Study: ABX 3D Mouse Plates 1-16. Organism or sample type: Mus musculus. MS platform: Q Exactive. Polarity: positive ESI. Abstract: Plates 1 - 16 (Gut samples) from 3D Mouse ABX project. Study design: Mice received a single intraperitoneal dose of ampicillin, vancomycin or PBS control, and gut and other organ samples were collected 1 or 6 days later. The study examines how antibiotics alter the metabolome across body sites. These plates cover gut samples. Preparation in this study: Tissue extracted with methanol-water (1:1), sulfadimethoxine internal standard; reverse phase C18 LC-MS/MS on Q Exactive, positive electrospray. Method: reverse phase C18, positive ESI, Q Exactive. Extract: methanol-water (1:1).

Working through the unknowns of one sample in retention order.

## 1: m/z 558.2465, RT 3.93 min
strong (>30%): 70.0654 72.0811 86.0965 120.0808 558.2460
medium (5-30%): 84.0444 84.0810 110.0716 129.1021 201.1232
Small ions: 120.0808 C8H10N+, 110.0716 C5H8N3+, 86.0965 C5H12N+, 84.0810 C5H10N+, 84.0444 C4H6NO+, 72.0811 C4H10N+, 70.0654 C4H8N+.

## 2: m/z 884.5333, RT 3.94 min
strong (>30%): 70.0655 [C4H8N+] 72.0810 [C4H10N+] 84.0446 [C4H6NO+] 84.0809 [C5H10N+] 86.0965 [C5H12N+] 120.0808 [C8H10N+] 126.0218 [C2H8NO3S+] 129.1024
medium (5-30%): 102.0551 [C4H8NO2+] 110.0714 [C5H8N3+]
Best ion formula, uncertain: C42H82N3O12S2+. This ion alone may not settle the call. (p = 0.58)

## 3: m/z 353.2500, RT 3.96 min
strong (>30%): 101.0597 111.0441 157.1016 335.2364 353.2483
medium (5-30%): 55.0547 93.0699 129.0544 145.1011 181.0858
Small ions: 145.1011 C11H13+, 111.0441 C6H7O2+, 101.0597 C5H9O2+, 93.0699 C7H9+, 55.0547 C4H7+.
